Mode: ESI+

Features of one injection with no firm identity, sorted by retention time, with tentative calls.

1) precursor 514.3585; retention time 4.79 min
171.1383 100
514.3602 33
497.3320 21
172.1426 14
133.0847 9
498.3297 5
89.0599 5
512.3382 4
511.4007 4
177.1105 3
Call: Ion formula probably C24H52NO10+. Another ion of the same compound would help confirm this.
Peaks: 514.3602 C24H52NO10+ precursor | 497.3320 C24H49O10+ | 171.1383 C10H19O2+ | 89.0599 C4H9O2+

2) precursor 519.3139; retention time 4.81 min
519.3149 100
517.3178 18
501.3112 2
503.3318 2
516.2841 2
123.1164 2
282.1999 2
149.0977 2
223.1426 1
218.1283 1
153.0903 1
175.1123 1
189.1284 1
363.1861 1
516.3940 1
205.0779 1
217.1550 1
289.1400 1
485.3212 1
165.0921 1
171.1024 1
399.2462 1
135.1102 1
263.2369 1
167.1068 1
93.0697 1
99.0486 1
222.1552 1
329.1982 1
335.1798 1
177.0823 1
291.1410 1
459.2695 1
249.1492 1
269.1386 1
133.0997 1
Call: Ion formula probably C24H48NaO10+. Another ion of the same compound would help confirm this.

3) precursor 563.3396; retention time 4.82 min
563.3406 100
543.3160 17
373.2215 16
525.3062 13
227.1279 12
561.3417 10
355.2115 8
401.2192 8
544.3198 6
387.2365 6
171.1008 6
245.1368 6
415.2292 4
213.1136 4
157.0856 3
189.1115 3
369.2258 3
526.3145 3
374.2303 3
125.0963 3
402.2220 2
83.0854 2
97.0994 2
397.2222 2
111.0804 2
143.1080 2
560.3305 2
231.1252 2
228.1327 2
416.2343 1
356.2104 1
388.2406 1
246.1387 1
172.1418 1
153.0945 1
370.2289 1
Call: Ion formula C26H52NaO11+; adduct and structure open. Another ion of the same compound would help confirm this.

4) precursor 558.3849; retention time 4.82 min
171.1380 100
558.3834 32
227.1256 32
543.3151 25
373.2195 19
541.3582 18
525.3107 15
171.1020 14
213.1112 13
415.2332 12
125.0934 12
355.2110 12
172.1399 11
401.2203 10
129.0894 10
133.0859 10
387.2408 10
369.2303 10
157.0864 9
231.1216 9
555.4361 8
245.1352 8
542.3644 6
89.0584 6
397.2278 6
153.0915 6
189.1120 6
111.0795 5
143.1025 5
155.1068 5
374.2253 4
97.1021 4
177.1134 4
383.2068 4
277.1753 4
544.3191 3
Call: Tentatively CCCCCCCC(=O)OCCOCCOCCOCCOCCOCCOCCOCCOCCO or a related isomer (C26H52O11, [M+NH4]+).

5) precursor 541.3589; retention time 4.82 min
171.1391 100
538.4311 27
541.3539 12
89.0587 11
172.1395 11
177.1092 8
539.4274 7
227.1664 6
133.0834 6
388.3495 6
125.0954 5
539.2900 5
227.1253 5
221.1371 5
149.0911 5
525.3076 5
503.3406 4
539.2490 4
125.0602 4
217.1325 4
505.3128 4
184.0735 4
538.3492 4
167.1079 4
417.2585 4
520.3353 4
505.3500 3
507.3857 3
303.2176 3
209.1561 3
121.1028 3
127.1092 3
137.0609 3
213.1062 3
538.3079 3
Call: Ion formula probably C26H53O11+. Another ion of the same compound would help confirm this.

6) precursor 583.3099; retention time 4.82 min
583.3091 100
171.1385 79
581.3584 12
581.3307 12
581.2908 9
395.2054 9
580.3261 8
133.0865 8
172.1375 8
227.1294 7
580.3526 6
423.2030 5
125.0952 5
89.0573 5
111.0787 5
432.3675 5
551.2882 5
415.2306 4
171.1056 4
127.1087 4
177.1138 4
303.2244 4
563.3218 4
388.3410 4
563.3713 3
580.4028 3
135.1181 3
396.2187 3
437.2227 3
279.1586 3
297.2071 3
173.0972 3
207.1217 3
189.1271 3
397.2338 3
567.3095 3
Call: Ion formula probably C28H48NaO11+.
Peaks: 583.3091 C28H48NaO11+ precursor | 415.2306 C19H36NaO8+ | 395.2054 C21H31O7+ | 171.1385 C10H19O2+ | 133.0865 C6H13O3+ | 125.0952 C8H13O+ | 111.0787 C5H12NaO+

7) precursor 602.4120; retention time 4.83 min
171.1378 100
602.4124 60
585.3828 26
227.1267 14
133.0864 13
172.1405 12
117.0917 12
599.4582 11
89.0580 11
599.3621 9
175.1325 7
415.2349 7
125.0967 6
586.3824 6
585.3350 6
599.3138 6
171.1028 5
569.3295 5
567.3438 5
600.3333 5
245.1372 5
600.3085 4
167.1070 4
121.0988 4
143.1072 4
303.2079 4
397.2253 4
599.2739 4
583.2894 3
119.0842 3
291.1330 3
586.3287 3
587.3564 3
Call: Ion formula probably C28H60NO12+. This scan alone may not settle the call.
Peaks: 602.4124 C28H60NO12+ precursor | 585.3828 C28H57O12+ | 245.1372 C12H21O5+ | 227.1267 C12H19O4+ | 175.1325 C9H19O3+ | 171.1378 C10H19O2+ | 167.1070 C10H15O2+ | 133.0864 C6H13O3+ | 125.0967 C8H13O+ | 117.0917 C6H13O2+

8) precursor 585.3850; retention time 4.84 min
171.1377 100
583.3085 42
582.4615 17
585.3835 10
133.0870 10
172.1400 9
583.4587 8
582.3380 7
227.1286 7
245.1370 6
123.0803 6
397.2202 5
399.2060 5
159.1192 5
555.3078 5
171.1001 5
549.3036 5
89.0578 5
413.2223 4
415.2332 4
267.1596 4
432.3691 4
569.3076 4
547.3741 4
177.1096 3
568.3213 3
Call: Ion formula probably C28H57O12+.
Peaks: 585.3835 C28H57O12+ precursor | 267.1596 C15H23O4+ | 171.1377 C10H19O2+ | 123.0803 C8H11O+

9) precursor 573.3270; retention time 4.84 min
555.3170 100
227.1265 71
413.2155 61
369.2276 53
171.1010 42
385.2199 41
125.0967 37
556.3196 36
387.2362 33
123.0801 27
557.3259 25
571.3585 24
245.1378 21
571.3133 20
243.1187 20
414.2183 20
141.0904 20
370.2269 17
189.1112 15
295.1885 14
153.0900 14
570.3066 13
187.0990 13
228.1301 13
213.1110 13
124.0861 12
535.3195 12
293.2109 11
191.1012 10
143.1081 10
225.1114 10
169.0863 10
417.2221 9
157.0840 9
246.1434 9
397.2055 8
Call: Ion formula probably C29H49O11+. Another ion of the same compound would help confirm this.
Peaks: 555.3170 C29H47O10+ | 413.2155 C21H33O8+ | 397.2055 C17H33O10+ | 387.2362 C20H35O7+ | 369.2276 C20H33O6+ | 293.2109 C18H29O3+ | 245.1378 C12H21O5+ | 227.1265 C12H19O4+ | 225.1114 C12H17O4+ | 213.1110 C11H17O4+ | 189.1112 C9H17O4+ | 171.1010 C9H15O3+ | 169.0863 C9H13O3+ | 153.0900 C9H13O2+ | 141.0904 C8H13O2+ | 125.0967 C8H13O+ | 123.0801 C8H11O+

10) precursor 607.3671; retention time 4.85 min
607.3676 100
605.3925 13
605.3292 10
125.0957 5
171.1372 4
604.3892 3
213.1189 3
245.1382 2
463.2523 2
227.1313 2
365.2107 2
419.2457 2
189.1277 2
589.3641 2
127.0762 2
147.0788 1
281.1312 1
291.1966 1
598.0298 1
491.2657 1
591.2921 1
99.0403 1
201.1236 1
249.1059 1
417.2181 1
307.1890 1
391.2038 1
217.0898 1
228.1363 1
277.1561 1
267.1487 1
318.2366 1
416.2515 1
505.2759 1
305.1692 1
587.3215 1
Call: Ion formula probably C28H56NaO12+. Another ion of the same compound would help confirm this.

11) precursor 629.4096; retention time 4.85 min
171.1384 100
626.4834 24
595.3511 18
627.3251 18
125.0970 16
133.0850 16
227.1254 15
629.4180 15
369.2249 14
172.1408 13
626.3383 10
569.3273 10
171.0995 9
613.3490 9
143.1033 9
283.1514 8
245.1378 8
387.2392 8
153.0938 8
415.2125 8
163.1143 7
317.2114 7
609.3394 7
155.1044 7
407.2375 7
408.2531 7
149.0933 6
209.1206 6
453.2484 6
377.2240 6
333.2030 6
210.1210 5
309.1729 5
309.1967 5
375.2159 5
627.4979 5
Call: Ion formula probably C30H61O13+. This scan alone may not settle the call.

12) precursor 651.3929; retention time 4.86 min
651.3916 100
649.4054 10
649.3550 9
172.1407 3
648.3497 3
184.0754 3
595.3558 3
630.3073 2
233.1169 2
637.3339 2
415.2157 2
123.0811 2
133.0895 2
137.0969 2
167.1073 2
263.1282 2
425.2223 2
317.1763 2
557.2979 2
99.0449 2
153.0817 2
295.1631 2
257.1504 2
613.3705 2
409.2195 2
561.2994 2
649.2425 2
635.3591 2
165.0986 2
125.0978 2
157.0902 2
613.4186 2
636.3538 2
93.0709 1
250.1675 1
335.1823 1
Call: Ion formula probably C36H59O8S+. This scan alone may not settle the call.

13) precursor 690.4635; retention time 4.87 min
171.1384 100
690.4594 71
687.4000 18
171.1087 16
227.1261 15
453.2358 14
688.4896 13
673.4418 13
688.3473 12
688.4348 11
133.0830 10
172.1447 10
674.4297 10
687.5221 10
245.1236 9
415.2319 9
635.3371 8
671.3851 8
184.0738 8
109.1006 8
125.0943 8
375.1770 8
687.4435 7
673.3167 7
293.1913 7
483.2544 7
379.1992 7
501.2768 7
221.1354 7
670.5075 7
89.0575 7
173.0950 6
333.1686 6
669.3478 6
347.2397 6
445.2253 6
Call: Ion formula probably C32H68NO14+.

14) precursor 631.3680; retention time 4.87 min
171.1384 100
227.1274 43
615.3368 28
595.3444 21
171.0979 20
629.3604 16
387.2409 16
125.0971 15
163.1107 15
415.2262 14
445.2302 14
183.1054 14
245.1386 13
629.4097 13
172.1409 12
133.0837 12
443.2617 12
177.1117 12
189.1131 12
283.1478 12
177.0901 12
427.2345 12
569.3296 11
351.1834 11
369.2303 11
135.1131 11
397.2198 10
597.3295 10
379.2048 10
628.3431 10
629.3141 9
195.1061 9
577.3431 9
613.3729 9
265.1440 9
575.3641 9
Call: Ion formula probably C32H55O12+. This scan alone may not settle the call.

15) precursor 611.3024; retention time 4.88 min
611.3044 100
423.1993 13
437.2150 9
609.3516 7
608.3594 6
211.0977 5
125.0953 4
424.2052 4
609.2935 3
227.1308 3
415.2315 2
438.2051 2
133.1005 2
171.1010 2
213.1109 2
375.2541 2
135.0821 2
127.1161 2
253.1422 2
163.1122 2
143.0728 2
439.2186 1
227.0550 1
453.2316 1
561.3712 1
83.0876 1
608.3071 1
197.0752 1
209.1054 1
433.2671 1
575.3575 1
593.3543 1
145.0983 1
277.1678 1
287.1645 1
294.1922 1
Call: Ion formula C29H48NaO12+; adduct and structure open. This scan alone may not settle the call.

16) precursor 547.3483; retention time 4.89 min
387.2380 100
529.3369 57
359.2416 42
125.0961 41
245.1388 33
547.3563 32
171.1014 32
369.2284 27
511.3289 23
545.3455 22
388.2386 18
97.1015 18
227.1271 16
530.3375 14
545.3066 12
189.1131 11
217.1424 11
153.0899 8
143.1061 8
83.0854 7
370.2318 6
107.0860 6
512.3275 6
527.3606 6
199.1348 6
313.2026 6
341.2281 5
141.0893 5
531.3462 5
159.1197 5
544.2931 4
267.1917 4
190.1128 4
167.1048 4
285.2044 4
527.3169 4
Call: Ion formula probably C28H51O10+.
Peaks: 529.3369 C28H49O9+ | 387.2380 C20H35O7+ | 359.2416 C19H35O6+ | 245.1388 C12H21O5+ | 227.1271 C12H19O4+ | 217.1424 C11H21O4+ | 171.1014 C9H15O3+ | 153.0899 C9H13O2+ | 143.1061 C8H15O2+ | 125.0961 C8H13O+ | 107.0860 C8H11+ | 97.1015 C7H13+ | 83.0854 C6H11+
